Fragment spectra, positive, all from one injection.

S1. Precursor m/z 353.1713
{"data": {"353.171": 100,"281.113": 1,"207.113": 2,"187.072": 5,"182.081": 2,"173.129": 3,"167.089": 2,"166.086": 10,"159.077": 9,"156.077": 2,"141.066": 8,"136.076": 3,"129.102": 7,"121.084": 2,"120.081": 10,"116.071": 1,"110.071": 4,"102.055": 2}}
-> Losses from the precursor: C6H10O4 to 207.113. Fragments with one fitting formula: 173.129 C8H17N2O2+, 159.077 C6H11N2O3+, 156.077 C6H10N3O2+, 141.066 C6H9N2O2+, 136.076 C8H10NO+, 116.071 C5H10NO2+, 110.071 C5H8N3+, 102.055 C4H8NO2+. Often a marker: 136.076 (tyrosine immonium), 110.071 (histidine immonium); isomers are possible. Formula: undetermined. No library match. It comes off at 1.5 min.

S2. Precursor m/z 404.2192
{"data": {"404.219": [100, "C21H30N3O5+ (precursor)"],"387.211": 4,"386.208": [29, "C21H28N3O4+ (loss of H2O)"],"368.198": [4, "C21H26N3O3+ (loss of 2 H2O)"],"358.213": [2, "C20H28N3O3+ (loss of CH2O2)"],"276.171": [4, "C15H22N3O2+"],"260.148": 3,"259.145": [32, "C15H19N2O2+"],"240.135": [1, "C11H18N3O3+"],"231.150": [3, "C14H19N2O+"],"229.155": [2, "C11H21N2O3+"],"229.119": [1, "C10H17N2O4+"],"211.145": [2, "C11H19N2O2+"],"175.087": [2, "C10H11N2O+"],"136.076": [2, "C8H10NO+"],"129.102": 6,"120.081": 2,"110.071": [1, "C5H8N3+"]}}
-> C21H30N3O5+; most likely C21H29N3O5 as [M+H]+. No structure assigned. Estimated probability 0.82. It comes off at 1.8 min.

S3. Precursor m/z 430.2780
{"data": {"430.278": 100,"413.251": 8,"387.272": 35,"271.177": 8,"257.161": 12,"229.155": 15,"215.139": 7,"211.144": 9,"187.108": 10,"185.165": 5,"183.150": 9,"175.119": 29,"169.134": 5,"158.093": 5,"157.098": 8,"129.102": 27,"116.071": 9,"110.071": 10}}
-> Losses from the precursor: NH3 to 413.251, HNCO to 387.272. Fragments with one fitting formula: 169.134 C9H17N2O+, 158.093 C6H12N3O2+, 157.098 C7H13N2O2+, 116.071 C5H10NO2+, 110.071 C5H8N3+. Often a marker: 110.071 (histidine immonium); isomers are possible. Formula: undetermined. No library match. It comes off at 1.8 min.

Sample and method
Organism: Paraburkholderia sp. GV052
Instrument: Q Exactive
Material: culture supernatant
Strain: Paraburkholderia sp. GV052
Method: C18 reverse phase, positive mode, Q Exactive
Extract: methanol-water (1:1)
Medium: R2A
Study: Populus trees 153 microbial isolates
